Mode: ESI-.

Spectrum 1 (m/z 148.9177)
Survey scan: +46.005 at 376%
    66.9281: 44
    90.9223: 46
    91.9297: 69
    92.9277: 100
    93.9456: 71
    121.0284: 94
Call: Reads as inorganic or metal-containing ion. Confidence 0.80. Eluted at 31 s. Energy setting: 21.5.

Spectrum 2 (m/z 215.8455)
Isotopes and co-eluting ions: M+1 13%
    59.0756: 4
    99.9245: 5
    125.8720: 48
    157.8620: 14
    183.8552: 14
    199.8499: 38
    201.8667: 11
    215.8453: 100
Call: Reads as inorganic or metal-containing ion. Confidence 0.80. Eluted at 32 s. Energy setting: 21.5.

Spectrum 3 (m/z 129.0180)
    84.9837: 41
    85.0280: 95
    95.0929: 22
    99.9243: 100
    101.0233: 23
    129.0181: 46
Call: Reads as inorganic or metal-containing ion. Confidence 0.80. The spectrum may be mixed. Eluted at 32 s. Energy setting: 21.5.

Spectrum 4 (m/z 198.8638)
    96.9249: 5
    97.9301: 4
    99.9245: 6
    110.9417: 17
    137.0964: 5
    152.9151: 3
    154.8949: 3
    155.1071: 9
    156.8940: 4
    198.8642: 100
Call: Reads as inorganic or metal-containing ion. Confidence 0.80. The spectrum may be mixed. Eluted at 32 s. Energy setting: 21.5.

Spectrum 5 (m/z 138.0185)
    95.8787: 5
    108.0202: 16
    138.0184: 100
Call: Reads as inorganic or metal-containing ion. This scan alone may not settle the call. Confidence 0.78. Eluted at 32 s. Energy setting: 21.5.

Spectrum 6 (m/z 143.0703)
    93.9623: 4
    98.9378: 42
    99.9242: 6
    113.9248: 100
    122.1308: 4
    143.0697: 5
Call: Reads as inorganic or metal-containing ion. Confidence 0.80. The spectrum may be mixed. Eluted at 32 s. Energy setting: 21.5.

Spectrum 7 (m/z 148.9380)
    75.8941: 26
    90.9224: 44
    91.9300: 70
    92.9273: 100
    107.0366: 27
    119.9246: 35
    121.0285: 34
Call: Reads as inorganic or metal-containing ion. Confidence 0.80. The spectrum may be mixed. Eluted at 33 s. Energy setting: 21.5.

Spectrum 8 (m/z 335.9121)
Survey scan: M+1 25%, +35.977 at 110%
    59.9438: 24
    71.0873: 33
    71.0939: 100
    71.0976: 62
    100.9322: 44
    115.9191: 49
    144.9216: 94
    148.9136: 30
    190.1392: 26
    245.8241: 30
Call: Reads as inorganic or metal-containing ion. This scan alone may not settle the call. Confidence 0.78. Eluted at 33 s. Energy setting: 21.5.

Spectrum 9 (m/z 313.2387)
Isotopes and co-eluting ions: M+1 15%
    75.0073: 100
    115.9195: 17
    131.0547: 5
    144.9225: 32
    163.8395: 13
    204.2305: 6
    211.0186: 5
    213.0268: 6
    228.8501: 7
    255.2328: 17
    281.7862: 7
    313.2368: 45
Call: Ion C18H33O4-, likely [M-H]- of C18H34O4; structure open. Much of the strong signal is not assigned to this ion. Eluted at 34 s. Energy setting: 21.5.

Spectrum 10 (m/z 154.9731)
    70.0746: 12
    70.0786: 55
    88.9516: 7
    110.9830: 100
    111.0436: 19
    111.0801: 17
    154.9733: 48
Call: Reads as inorganic or metal-containing ion. This scan alone may not settle the call. Confidence 0.78. Eluted at 34 s. Energy setting: 21.5.

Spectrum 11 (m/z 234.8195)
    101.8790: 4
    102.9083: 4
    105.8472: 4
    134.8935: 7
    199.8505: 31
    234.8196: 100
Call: Reads as inorganic or metal-containing ion. Confidence 0.65. Eluted at 34 s. Energy setting: 21.5.

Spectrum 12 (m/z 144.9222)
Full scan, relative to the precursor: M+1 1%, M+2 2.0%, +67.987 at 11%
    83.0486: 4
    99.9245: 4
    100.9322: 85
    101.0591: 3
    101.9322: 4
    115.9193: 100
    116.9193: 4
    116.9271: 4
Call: Reads as inorganic or metal-containing ion. Confidence 0.80. Eluted at 34 s. Energy setting: 21.5.

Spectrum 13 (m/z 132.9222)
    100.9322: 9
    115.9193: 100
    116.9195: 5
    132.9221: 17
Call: Reads as inorganic or metal-containing ion. This scan alone may not settle the call. Confidence 0.78. Eluted at 35 s. Energy setting: 21.5.

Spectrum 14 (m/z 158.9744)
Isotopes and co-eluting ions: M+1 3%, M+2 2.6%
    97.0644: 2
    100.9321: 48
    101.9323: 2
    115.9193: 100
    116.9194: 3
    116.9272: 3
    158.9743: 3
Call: Reads as inorganic or metal-containing ion. Confidence 0.80. Eluted at 35 s. Energy setting: 21.5.

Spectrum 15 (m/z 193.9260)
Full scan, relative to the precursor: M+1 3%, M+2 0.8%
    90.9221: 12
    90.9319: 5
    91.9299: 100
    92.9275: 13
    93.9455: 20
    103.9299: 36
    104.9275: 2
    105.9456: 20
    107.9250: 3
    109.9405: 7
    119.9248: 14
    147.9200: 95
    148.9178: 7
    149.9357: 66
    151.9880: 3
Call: Reads as inorganic or metal-containing ion. Confidence 0.80. Eluted at 35 s. Energy setting: 21.5.

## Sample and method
Sample origin: Solanum lycopersicum
Instrument: Thermo Q Exactive Plus Orbitrap
Study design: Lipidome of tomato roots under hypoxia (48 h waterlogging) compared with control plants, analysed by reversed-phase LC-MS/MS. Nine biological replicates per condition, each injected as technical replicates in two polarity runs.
Sample: strain: Moneymaker; method: C30 reversed phase, negative mode; treatment: control (no waterlogging); extract: isopropanol/chloroform/methanol lipid extraction; material: roots
Data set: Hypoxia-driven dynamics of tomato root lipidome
